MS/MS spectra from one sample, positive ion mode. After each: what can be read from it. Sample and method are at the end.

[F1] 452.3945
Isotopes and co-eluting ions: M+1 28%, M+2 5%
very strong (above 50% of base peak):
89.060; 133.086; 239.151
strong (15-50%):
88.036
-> C24H54NO6+; most likely C24H50O6 as [M+NH4]+. No structure assigned. (p = 0.71). RT = 22.5 min Collision energy 30.
Chance of each structure for C24H50O6 [M+NH4]+: CCCCCCCCCCCCCCOCCOCCOCCOCCOCCO: 0.26; none of these: 0.74

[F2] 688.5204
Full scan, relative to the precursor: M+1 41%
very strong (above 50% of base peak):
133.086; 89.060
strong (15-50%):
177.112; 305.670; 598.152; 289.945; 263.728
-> Tentatively CCCCCCCCCCCCOCCOCCOCCOCCOCCOCCOCCOCCOCCOCCOCCO or a related isomer (C34H70O12, [M+NH4]+). Likely class: Organooxygen compounds. (p = 0.66). RT = 22.5 min Collision energy 30.
Chance of each structure for C34H70O12 [M+NH4]+: CCCCCCCCCCCCOCCOCCOCCOCCOCCOCCOCCOCCOCCOCCOCCO: 0.66; none of these: 0.34

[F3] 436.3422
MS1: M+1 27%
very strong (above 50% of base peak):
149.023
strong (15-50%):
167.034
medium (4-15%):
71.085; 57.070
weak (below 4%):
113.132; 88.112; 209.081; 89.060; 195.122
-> C26H46NO4+; most likely C26H42O4 as [M+NH4]+. No structure assigned. Likely class: Benzene and substituted derivatives. (p = 0.93). RT = 22.5 min Collision energy 30.
Chance of each structure for C26H42O4 [M+NH4]+: Dinonyl phthalate, CCCCCCCCCOC(=O)c1ccccc1C(=O)OCCCCCCCCC: 0.11; Octyl decyl phthalate, CCCCCCCCCCOC(=O)c1ccccc1C(=O)OCCCCCCCC: 0.05; 1-O-heptyl 2-O-undecyl benzene-1,2-dicarboxylate, CCCCCCCCCCCOC(=O)c1ccccc1C(=O)OCCCCCCC: 0.04; bis(2-ethylheptyl) benzene-1,2-dicarboxylate, CCCCCC(CC)COC(=O)c1ccccc1C(=O)OCC(CC)CCCCC: 0.03; none of these: 0.77

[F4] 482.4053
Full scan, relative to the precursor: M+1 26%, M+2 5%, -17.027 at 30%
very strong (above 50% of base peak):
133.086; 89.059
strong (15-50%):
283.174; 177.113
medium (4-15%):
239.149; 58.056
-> C25H56NO7+; most likely C25H52O7 as [M+NH4]+. No structure assigned. Likely class: Organooxygen compounds. (p = 0.89). RT = 22.5 min Collision energy 30.
Chance of each structure for C25H52O7 [M+NH4]+: CCCCCCCCCCCCCOCCOCCOCCOCCOCCOCCO: 0.27; CCCCCCCCCCCC(C)OCCOCCOCCOCCOCCOCCO (in silico): 0.08; none of these: 0.65

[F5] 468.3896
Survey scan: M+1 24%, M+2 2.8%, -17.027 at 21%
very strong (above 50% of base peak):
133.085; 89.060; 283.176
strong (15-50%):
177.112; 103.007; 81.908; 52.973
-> C24H54NO7+; most likely C24H50O7 as [M+NH4]+. No structure assigned. Likely class: Organooxygen compounds. (p = 0.88). RT = 22.5 min Collision energy 30.
Chance of each structure for C24H50O7 [M+NH4]+: Hexaethylene glycol monododecyl ether, CCCCCCCCCCCCOCCOCCOCCOCCOCCOCCO: 0.15; CCCCCCCCCCC(C)OCCOCCOCCOCCOCCOCCO (in silico): 0.05; CCCCCCCC(CCCC)OCCOCCOCCOCCOCCOCCO: 0.04; none of these: 0.76

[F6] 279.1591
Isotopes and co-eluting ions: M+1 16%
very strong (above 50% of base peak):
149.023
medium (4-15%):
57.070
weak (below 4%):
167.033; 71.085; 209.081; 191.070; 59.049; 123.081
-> Tentatively MEHP, CCCCC(CC)COC(=O)c1ccccc1C(=O)O (C16H22O4, [M+H]+). Likely class: Benzene and substituted derivatives. (p = 0.66). RT = 22.5 min Collision energy 30.
Chance of each structure for C16H22O4 [M+H]+: MEHP, CCCCC(CC)COC(=O)c1ccccc1C(=O)O: 0.66; Octyl hydrogen phthalate, CCCCCCCCOC(=O)c1ccccc1C(=O)O: 0.04; none of these: 0.30

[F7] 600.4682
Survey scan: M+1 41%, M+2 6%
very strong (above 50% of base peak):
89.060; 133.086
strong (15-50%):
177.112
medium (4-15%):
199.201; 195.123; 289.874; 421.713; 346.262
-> [M+NH4]+ of C30H62O10; probably Polidocanol, CCCCCCCCCCCCOCCOCCOCCOCCOCCOCCOCCOCCOCCO or a near isomer. Likely class: Organooxygen compounds. (p = 0.85). RT = 22.5 min Collision energy 30.
Chance of each structure for C30H62O10 [M+NH4]+: Polidocanol, CCCCCCCCCCCCOCCOCCOCCOCCOCCOCCOCCOCCOCCO: 0.85; none of these: 0.15

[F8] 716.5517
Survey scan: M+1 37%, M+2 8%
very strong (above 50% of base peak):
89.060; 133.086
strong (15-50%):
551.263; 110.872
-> C36H78NO12+; most likely C36H74O12 as [M+NH4]+. No structure assigned. (p = 0.72). RT = 22.5 min Collision energy 30.

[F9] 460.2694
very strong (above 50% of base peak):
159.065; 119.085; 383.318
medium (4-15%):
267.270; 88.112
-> By mass alone: 159.065 C7H11O4+, 119.085 C9H11+, 88.112 C5H14N+. Formula: undetermined. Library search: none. The spectrum may be mixed. RT = 22.5 min Collision energy 30.

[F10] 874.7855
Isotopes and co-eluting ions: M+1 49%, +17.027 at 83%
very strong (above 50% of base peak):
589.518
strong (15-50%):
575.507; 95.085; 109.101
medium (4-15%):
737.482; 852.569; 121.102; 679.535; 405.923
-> C55H104NO6+; most likely C55H100O6 as [M+NH4]+. No structure assigned. Likely class: Glycerolipids. A better scan would help confirm this. (p = 0.85). RT = 22.5 min Collision energy 30.

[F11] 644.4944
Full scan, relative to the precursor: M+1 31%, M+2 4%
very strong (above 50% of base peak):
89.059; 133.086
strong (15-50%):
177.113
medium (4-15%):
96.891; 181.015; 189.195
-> C32H70NO11+; most likely C32H66O11 as [M+NH4]+. No structure assigned. Likely class: Organooxygen compounds. (p = 0.86). RT = 22.5 min Collision energy 30.
Chance of each structure for C32H66O11 [M+NH4]+: CCCCCCCCCCCCOCCOCCOCCOCCOCCOCCOCCOCCOCCOCCO: 0.37; CC(C)CC(C)CC(CC(C)C)OCCOCCOCCOCCOCCOCCOCCOCCOCCOCCO: 0.06; CCCCCCCCCCC(C)OCCOCCOCCOCCOCCOCCOCCOCCOCCOCCO (in silico): 0.04; none of these: 0.53

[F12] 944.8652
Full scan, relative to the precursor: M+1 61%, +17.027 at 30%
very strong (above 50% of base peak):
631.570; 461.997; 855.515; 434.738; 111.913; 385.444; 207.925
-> Composition C60H114NO6+; not identified further. A better scan would help confirm this. Some main peaks are unassigned, so the spectrum may be mixed. RT = 22.5 min Collision energy 30.

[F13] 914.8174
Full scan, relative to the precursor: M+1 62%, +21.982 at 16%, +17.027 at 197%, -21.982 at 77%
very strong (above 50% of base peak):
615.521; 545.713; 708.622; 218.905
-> Ion formula probably C58H108NO6+. RT = 22.5 min Collision energy 30.

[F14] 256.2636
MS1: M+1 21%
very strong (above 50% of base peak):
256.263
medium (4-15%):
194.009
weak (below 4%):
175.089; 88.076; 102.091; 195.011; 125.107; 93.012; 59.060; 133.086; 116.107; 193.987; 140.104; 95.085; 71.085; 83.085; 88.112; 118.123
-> Ion formula probably C16H34NO+. RT = 22.5 min Collision energy 30.

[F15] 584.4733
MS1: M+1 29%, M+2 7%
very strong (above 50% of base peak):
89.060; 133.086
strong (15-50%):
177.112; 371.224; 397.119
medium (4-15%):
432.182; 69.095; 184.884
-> Tentatively CCCCCCCCCCCCCCOCCOCCOCCOCCOCCOCCOCCOCCO or a related isomer (C30H62O9, [M+NH4]+). Likely class: Organooxygen compounds. (p = 0.59). RT = 22.5 min Collision energy 30.
Chance of each structure for C30H62O9 [M+NH4]+: CCCCCCCCCCCCCCOCCOCCOCCOCCOCCOCCOCCOCCO: 0.59; none of these: 0.41

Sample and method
Instrument: Thermo Orbitrap ID-X Tribrid
Run type: pooled QC
Method: positive mode lipidomics, C18
Sample: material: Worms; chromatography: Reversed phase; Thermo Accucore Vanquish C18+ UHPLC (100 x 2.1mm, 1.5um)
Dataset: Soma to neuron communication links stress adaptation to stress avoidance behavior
